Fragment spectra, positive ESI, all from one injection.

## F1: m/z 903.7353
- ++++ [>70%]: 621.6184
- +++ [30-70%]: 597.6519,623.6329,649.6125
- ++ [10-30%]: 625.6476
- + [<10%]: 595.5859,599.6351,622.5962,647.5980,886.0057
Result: Best ion formula, uncertain: C57H100NaO6+. Observed at 4240 s.
Assigned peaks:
- 621.6184 = C41H81O3+
- 623.6329 = C41H83O3+
- 625.6476 = C41H85O3+
- 647.5980 = C42H79O4+
- 649.6125 = C42H81O4+

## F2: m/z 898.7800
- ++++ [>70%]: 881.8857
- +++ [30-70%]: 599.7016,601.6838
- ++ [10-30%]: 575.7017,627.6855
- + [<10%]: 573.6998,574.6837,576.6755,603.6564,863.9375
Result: Best ion formula, uncertain: C57H104NO6+. This ion alone may not settle the call. Observed at 4226 s.

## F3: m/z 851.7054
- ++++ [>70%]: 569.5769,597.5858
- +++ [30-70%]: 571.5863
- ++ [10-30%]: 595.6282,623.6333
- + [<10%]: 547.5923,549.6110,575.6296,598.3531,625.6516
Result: The ion is C53H96NaO6+. This scan alone may not settle the call. Observed at 4215 s.

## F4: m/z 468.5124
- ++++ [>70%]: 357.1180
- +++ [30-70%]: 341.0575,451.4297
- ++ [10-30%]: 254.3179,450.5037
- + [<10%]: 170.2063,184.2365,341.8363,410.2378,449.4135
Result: The ion is C31H66NO+. This scan alone may not settle the call. Much of the strong signal is not assigned to this ion. Observed at 4229 s.

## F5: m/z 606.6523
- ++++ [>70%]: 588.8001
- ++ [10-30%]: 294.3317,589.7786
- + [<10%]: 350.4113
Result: Likely inorganic or metal-containing ion. This scan alone may not settle the call. Observed at 4222 s.

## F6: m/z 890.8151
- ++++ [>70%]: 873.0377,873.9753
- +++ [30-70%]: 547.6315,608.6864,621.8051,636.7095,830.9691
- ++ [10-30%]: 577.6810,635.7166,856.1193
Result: Best ion formula, uncertain: C56H108NO6+. Observed at 4218 s.

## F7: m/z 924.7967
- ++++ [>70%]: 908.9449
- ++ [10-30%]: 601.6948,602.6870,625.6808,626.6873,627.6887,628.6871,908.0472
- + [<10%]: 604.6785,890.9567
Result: Best ion formula, uncertain: C59H106NO6+. This scan alone may not settle the call. Much of the strong signal is not assigned to this ion. Observed at 4245 s.

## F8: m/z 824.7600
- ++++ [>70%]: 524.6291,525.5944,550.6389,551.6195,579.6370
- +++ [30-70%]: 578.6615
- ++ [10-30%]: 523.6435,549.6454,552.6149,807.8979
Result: Best ion formula, uncertain: C51H100NO6+. The selected precursor is its M+2 isotope peak. Observed at 4247 s.

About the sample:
Species: Homo sapiens
Mass spectrometer: LTQ Orbitrap Velos
Preparation in this study: MPLEx chloroform/methanol extraction; lipid (organic) phase analysed by LC-MS/MS on LTQ Orbitrap Velos, positive mode, HSS T3 column.
Method: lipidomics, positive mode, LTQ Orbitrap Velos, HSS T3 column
Material: primary human airway epithelial cells
Extract: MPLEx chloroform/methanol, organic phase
Time: 0 h
Treatment: icMERS-CoV infection
Data set: Primary human airway epithelial cells lipidome response to an icMERS coronavirus
Keywords: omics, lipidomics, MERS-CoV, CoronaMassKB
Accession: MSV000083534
